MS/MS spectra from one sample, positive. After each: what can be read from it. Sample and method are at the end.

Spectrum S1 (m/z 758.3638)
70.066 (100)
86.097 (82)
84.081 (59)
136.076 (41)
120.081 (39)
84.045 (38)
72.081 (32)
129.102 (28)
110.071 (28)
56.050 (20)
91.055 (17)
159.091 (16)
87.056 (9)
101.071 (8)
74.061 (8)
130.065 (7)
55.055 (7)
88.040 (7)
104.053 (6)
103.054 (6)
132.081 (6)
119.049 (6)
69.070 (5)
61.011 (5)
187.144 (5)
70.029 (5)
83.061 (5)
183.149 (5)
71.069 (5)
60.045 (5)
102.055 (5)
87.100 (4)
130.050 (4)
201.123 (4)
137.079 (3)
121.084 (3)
Ranked ion formulas (unconfirmed): C43H56N3O5S2+ (100% of fragment height). Small ions: 159.091 C10H11N2+, 132.081 C9H10N+, 130.065 C9H8N+, 120.081 C8H10N+, 110.071 C5H8N3+, 103.054 C8H7+, 101.071 C4H9N2O+, 91.055 C7H7+, 88.040 C3H6NO2+, 87.056 C3H7N2O+, 86.097 C5H12N+, 84.081 C5H10N+, 84.045 C4H6NO+, 83.061 C4H7N2+, 74.061 C3H8NO+, 72.081 C4H10N+, 70.066 C4H8N+, 70.029 C3H4NO+, 69.070 C5H9+, 56.050 C3H6N+, 55.055 C4H7+. Possible markers: 159.091 (tryptophan immonium), 120.081 (phenylalanine immonium), 110.071 (histidine immonium). Observed at 2.5 min.

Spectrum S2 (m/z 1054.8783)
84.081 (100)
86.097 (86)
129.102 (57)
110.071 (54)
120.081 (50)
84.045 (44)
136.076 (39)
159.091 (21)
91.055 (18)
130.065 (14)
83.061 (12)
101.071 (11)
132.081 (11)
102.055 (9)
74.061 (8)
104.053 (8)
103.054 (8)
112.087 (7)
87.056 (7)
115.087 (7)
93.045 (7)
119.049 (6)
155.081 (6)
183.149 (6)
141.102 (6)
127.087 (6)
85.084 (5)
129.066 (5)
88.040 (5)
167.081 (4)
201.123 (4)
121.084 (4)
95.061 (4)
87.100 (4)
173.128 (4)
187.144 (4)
Small ions: 159.091 C10H11N2+, 132.081 C9H10N+, 130.065 C9H8N+, 120.081 C8H10N+, 115.087 C5H11N2O+, 112.087 C5H10N3+, 110.071 C5H8N3+, 103.054 C8H7+, 102.055 C4H8NO2+, 101.071 C4H9N2O+, 93.045 C5H5N2+, 91.055 C7H7+, 87.056 C3H7N2O+, 86.097 C5H12N+, 84.081 C5H10N+, 84.045 C4H6NO+, 83.061 C4H7N2+, 74.061 C3H8NO+. Possible markers: 159.091 (tryptophan immonium), 120.081 (phenylalanine immonium), 110.071 (histidine immonium). Observed at 2.5 min.

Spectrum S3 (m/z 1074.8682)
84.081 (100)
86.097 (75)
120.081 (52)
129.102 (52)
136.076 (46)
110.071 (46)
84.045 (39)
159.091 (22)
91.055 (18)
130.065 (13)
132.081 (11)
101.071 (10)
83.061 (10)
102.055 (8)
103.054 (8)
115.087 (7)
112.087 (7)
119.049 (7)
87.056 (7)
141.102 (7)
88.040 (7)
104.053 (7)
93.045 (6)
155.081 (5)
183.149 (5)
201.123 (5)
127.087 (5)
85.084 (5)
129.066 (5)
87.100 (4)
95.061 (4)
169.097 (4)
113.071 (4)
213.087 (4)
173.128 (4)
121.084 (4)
Small ions: 159.091 C10H11N2+, 132.081 C9H10N+, 130.065 C9H8N+, 120.081 C8H10N+, 115.087 C5H11N2O+, 112.087 C5H10N3+, 110.071 C5H8N3+, 103.054 C8H7+, 102.055 C4H8NO2+, 101.071 C4H9N2O+, 93.045 C5H5N2+, 91.055 C7H7+, 88.040 C3H6NO2+, 87.056 C3H7N2O+, 86.097 C5H12N+, 84.081 C5H10N+, 84.045 C4H6NO+, 83.061 C4H7N2+. Possible markers: 159.091 (tryptophan immonium), 120.081 (phenylalanine immonium), 110.071 (histidine immonium). Observed at 2.5 min.

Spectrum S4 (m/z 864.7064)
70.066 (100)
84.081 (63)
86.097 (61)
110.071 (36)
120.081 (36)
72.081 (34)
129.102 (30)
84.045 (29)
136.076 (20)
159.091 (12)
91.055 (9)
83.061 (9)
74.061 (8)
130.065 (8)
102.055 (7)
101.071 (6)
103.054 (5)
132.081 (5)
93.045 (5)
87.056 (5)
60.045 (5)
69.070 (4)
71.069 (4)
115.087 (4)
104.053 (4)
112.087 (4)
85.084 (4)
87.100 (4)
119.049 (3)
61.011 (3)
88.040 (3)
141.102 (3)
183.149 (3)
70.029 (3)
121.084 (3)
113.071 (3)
Small ions: 159.091 C10H11N2+, 130.065 C9H8N+, 120.081 C8H10N+, 110.071 C5H8N3+, 103.054 C8H7+, 102.055 C4H8NO2+, 101.071 C4H9N2O+, 91.055 C7H7+, 86.097 C5H12N+, 84.081 C5H10N+, 84.045 C4H6NO+, 83.061 C4H7N2+, 74.061 C3H8NO+, 72.081 C4H10N+, 70.066 C4H8N+. Possible markers: 120.081 (phenylalanine immonium), 110.071 (histidine immonium), 86.097 (leucine or isoleucine immonium). Observed at 2.5 min.

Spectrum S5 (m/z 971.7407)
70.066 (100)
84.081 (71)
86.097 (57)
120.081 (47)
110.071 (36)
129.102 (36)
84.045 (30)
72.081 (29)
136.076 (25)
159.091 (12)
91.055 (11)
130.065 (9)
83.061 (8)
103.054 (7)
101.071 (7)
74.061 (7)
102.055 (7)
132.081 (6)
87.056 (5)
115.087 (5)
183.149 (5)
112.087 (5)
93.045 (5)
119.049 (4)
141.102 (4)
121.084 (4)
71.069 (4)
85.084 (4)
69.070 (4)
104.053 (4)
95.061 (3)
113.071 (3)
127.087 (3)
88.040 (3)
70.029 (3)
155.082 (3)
Small ions: 159.091 C10H11N2+, 132.081 C9H10N+, 130.065 C9H8N+, 120.081 C8H10N+, 115.087 C5H11N2O+, 110.071 C5H8N3+, 103.054 C8H7+, 102.055 C4H8NO2+, 101.071 C4H9N2O+, 91.055 C7H7+, 87.056 C3H7N2O+, 86.097 C5H12N+, 84.081 C5H10N+, 84.045 C4H6NO+, 83.061 C4H7N2+, 74.061 C3H8NO+, 72.081 C4H10N+, 70.066 C4H8N+. Possible markers: 120.081 (phenylalanine immonium), 110.071 (histidine immonium), 86.097 (leucine or isoleucine immonium). Observed at 2.5 min.

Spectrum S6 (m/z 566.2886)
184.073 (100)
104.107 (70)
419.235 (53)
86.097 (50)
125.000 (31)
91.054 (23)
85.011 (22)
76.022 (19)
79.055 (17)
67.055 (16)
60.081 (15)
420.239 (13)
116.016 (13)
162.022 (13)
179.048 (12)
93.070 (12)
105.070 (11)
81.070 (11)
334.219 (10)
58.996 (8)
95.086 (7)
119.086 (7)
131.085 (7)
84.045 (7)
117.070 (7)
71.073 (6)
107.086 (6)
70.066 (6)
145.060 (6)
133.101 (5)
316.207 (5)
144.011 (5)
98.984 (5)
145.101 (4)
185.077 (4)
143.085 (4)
Ranked ion formulas (unconfirmed): C28H44N3O7S+ (94% of fragment height). Small ions: 145.060 C5H9N2O3+, 133.101 C10H13+, 131.085 C10H11+, 119.086 C9H11+, 117.070 C9H9+, 107.086 C8H11+, 105.070 C8H9+, 104.107 C5H14NO+, 95.086 C7H11+, 93.070 C7H9+, 91.054 C7H7+, 86.097 C5H12N+, 84.045 C4H6NO+, 81.070 C6H9+, 79.055 C6H7+, 70.066 C4H8N+, 67.055 C5H7+, 60.081 C3H10N+. Possible markers: 104.107 (choline), 91.054 (benzyl or tropylium). Observed at 2.7 min.

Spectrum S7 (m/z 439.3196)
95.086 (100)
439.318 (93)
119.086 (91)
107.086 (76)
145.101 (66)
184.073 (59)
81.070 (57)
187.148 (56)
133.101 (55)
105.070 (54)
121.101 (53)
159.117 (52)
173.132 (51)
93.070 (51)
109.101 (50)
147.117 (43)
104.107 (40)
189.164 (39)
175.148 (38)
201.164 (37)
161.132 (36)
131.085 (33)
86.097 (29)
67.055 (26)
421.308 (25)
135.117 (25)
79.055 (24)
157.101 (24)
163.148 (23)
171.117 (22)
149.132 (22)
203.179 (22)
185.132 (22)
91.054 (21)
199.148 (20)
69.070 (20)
Small ions: 173.132 C13H17+, 171.117 C13H15+, 163.148 C12H19+, 161.132 C12H17+, 159.117 C12H15+, 157.101 C12H13+, 149.132 C11H17+, 147.117 C11H15+, 145.101 C11H13+, 135.117 C10H15+, 133.101 C10H13+, 131.085 C10H11+, 121.101 C9H13+, 119.086 C9H11+, 109.101 C8H13+, 107.086 C8H11+, 105.070 C8H9+, 104.107 C5H14NO+, 95.086 C7H11+, 93.070 C7H9+, 91.054 C7H7+, 86.097 C5H12N+, 81.070 C6H9+, 79.055 C6H7+, 69.070 C5H9+, 67.055 C5H7+. Possible markers: 104.107 (choline), 91.054 (benzyl or tropylium). Observed at 2.7 min.

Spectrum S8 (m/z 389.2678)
355.262 (100)
149.023 (93) "C8H5O3+"
353.246 (74)
81.070 (53) "C6H9+"
95.086 (51) "C7H11+"
389.270 (51) "C24H37O4+ (precursor)"
159.117 (48) "C12H15+"
105.070 (47) "C8H9+"
107.086 (41) "C8H11+"
133.101 (40) "C10H13+"
93.070 (39) "C7H9+"
119.085 (37) "C9H11+"
371.257 (36) "C24H35O3+ (H2O lost)"
145.101 (34) "C11H13+"
157.101 (32) "C12H13+"
373.273 (31)
147.117 (29) "C11H15+"
131.085 (28) "C10H11+"
67.055 (27) "C5H7+"
135.117 (26) "C10H15+"
91.054 (26) "C7H7+"
335.236 (25)
121.101 (24) "C9H13+"
354.250 (22)
97.065 (22) "C6H9O+"
79.055 (19) "C6H7+"
143.085 (19) "C11H11+"
109.101 (18) "C8H13+"
213.163 (17) "C16H21+"
173.132 (17) "C13H17+"
184.074 (16) "C9H12O4+•"
171.116 (16) "C13H15+"
71.086 (15) "C5H11+"
161.132 (15) "C12H17+"
199.148 (15) "C15H19+"
175.111 (15)
The ion is C24H37O4+. Likely class: Steroids and steroid derivatives. Estimated probability 1.00. Observed at 2.7 min.

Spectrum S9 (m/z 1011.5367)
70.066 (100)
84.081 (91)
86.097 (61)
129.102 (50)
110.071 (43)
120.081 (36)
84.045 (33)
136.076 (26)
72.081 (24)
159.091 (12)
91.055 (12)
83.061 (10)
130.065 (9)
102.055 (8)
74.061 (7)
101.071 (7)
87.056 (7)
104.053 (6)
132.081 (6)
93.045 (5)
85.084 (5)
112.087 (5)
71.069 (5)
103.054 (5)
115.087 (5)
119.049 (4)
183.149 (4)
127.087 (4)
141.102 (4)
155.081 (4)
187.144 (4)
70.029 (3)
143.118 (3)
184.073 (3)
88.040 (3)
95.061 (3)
Small ions: 159.091 C10H11N2+, 132.081 C9H10N+, 130.065 C9H8N+, 120.081 C8H10N+, 110.071 C5H8N3+, 102.055 C4H8NO2+, 101.071 C4H9N2O+, 93.045 C5H5N2+, 91.055 C7H7+, 87.056 C3H7N2O+, 86.097 C5H12N+, 84.081 C5H10N+, 84.045 C4H6NO+, 83.061 C4H7N2+, 74.061 C3H8NO+, 72.081 C4H10N+, 70.066 C4H8N+. Possible markers: 120.081 (phenylalanine immonium), 110.071 (histidine immonium), 84.081 (lysine or pipecolate immonium). Observed at 5.8 min.

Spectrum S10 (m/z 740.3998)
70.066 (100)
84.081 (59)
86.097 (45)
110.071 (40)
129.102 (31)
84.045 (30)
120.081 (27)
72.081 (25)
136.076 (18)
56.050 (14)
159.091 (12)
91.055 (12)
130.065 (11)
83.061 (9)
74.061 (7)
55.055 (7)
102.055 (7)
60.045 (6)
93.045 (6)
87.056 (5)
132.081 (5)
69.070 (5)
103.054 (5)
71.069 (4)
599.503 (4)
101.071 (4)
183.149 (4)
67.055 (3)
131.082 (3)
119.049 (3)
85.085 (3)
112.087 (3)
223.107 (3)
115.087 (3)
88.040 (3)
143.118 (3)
Small ions: 159.091 C10H11N2+, 132.081 C9H10N+, 130.065 C9H8N+, 120.081 C8H10N+, 110.071 C5H8N3+, 102.055 C4H8NO2+, 93.045 C5H5N2+, 91.055 C7H7+, 87.056 C3H7N2O+, 86.097 C5H12N+, 84.081 C5H10N+, 84.045 C4H6NO+, 83.061 C4H7N2+, 74.061 C3H8NO+, 72.081 C4H10N+, 70.066 C4H8N+, 60.045 C2H6NO+, 56.050 C3H6N+, 55.055 C4H7+. Possible markers: 120.081 (phenylalanine immonium), 110.071 (histidine immonium), 86.097 (leucine or isoleucine immonium). Observed at 5.9 min.

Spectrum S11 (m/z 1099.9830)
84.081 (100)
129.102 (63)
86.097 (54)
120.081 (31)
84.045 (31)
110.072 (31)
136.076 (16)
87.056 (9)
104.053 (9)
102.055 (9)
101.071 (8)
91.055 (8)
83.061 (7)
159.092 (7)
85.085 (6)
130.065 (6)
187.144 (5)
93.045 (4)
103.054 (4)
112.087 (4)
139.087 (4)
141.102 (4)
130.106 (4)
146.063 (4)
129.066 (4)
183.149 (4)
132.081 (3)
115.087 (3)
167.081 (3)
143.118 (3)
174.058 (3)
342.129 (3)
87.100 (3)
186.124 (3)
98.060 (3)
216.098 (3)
Small ions: 159.092 C10H11N2+, 130.065 C9H8N+, 120.081 C8H10N+, 110.072 C5H8N3+, 102.055 C4H8NO2+, 101.071 C4H9N2O+, 91.055 C7H7+, 87.056 C3H7N2O+, 86.097 C5H12N+, 84.081 C5H10N+, 84.045 C4H6NO+, 83.061 C4H7N2+. Possible markers: 120.081 (phenylalanine immonium), 110.072 (histidine immonium), 86.097 (leucine or isoleucine immonium). Observed at 5.9 min.

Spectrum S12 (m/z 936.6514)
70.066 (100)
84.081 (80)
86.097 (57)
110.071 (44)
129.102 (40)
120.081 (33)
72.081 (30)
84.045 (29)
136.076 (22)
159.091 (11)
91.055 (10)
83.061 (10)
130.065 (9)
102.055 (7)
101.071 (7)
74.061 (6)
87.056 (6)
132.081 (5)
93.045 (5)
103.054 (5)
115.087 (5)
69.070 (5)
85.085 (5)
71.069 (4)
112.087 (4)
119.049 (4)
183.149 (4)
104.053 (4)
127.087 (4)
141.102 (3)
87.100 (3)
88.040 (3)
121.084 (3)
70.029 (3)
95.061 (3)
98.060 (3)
Small ions: 159.091 C10H11N2+, 132.081 C9H10N+, 130.065 C9H8N+, 120.081 C8H10N+, 110.071 C5H8N3+, 102.055 C4H8NO2+, 101.071 C4H9N2O+, 93.045 C5H5N2+, 91.055 C7H7+, 87.056 C3H7N2O+, 86.097 C5H12N+, 84.081 C5H10N+, 84.045 C4H6NO+, 83.061 C4H7N2+, 74.061 C3H8NO+, 72.081 C4H10N+, 70.066 C4H8N+. Possible markers: 120.081 (phenylalanine immonium), 110.071 (histidine immonium), 86.097 (leucine or isoleucine immonium). Observed at 5.9 min.

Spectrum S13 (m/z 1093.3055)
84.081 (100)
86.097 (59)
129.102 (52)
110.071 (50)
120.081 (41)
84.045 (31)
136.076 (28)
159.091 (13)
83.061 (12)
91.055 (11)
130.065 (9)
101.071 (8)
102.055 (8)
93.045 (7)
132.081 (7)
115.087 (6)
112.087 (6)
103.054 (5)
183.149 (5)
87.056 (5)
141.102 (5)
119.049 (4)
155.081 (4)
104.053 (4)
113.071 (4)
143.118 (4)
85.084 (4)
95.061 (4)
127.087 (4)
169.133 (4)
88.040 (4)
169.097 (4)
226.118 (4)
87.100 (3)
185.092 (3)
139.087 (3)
Small ions: 159.091 C10H11N2+, 132.081 C9H10N+, 130.065 C9H8N+, 120.081 C8H10N+, 115.087 C5H11N2O+, 112.087 C5H10N3+, 110.071 C5H8N3+, 103.054 C8H7+, 102.055 C4H8NO2+, 101.071 C4H9N2O+, 93.045 C5H5N2+, 91.055 C7H7+, 87.056 C3H7N2O+, 86.097 C5H12N+, 84.081 C5H10N+, 84.045 C4H6NO+, 83.061 C4H7N2+. Possible markers: 120.081 (phenylalanine immonium), 110.071 (histidine immonium), 86.097 (leucine or isoleucine immonium). Observed at 5.9 min.

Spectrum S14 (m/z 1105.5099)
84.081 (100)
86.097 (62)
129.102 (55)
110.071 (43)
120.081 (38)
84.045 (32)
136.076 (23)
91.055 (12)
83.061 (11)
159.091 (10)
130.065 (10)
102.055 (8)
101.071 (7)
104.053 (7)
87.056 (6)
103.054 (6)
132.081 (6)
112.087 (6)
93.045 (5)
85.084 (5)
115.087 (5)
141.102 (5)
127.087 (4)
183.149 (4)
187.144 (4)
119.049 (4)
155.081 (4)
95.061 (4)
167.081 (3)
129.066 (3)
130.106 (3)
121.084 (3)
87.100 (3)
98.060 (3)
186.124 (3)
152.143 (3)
Small ions: 159.091 C10H11N2+, 132.081 C9H10N+, 130.065 C9H8N+, 120.081 C8H10N+, 115.087 C5H11N2O+, 112.087 C5H10N3+, 110.071 C5H8N3+, 103.054 C8H7+, 102.055 C4H8NO2+, 101.071 C4H9N2O+, 93.045 C5H5N2+, 91.055 C7H7+, 87.056 C3H7N2O+, 86.097 C5H12N+, 84.081 C5H10N+, 84.045 C4H6NO+, 83.061 C4H7N2+. Possible markers: 120.081 (phenylalanine immonium), 110.071 (histidine immonium), 86.097 (leucine or isoleucine immonium). Observed at 6.0 min.

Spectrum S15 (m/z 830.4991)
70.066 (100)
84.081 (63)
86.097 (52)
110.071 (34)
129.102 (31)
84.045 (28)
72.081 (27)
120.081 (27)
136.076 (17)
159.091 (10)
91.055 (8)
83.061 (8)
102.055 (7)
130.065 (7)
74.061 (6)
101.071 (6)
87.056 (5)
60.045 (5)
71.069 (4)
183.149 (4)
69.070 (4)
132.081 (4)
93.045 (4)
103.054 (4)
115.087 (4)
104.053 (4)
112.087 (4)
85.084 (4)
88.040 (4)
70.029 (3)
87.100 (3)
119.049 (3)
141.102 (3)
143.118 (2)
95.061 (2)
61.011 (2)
Small ions: 159.091 C10H11N2+, 130.065 C9H8N+, 120.081 C8H10N+, 110.071 C5H8N3+, 102.055 C4H8NO2+, 101.071 C4H9N2O+, 91.055 C7H7+, 87.056 C3H7N2O+, 86.097 C5H12N+, 84.081 C5H10N+, 84.045 C4H6NO+, 83.061 C4H7N2+, 74.061 C3H8NO+, 72.081 C4H10N+, 70.066 C4H8N+. Possible markers: 120.081 (phenylalanine immonium), 110.071 (histidine immonium), 86.097 (leucine or isoleucine immonium). Observed at 6.0 min.

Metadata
Species: Mus musculus
Instrument: Q Exactive Plus
Study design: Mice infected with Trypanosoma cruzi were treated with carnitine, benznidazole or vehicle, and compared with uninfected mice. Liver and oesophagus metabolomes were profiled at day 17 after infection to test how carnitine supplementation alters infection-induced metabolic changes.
Sample: health: healthy; time: 17 days after infection; method: C8 column, positive mode, Q Exactive Plus; treatment: uninfected, no treatment; material: liver; strain: C3H/HeJ
Dataset: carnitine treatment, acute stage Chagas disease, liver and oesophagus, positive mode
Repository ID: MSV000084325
